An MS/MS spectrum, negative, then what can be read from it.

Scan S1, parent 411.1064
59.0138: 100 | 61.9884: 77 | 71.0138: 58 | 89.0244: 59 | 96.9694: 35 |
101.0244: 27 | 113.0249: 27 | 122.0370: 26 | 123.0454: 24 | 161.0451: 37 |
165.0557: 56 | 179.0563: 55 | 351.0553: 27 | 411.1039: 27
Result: Tentative composition C16H24ClO10-. (p = 0.59). Collision energy 27.5.
Peak assignments: 59.0138 = C2H3O2-; 71.0138 = C3H3O2-; 89.0244 = C3H5O3-; 96.9694 = CH2ClO3-; 101.0244 = C4H5O3-; 113.0249 = C5H5O3-; 122.0370 = C7H6O2-•; 123.0454 = C7H7O2-; 161.0451 = C6H9O5-; 165.0557 = C9H9O3-; 179.0563 = C6H11O6-; 411.1039 = precursor

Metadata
Source given for the study: Bletilla striata
MS platform: Q Exactive
Dataset: Reference metabolome of Bletilla striata, several tissues, redundant spectra removed
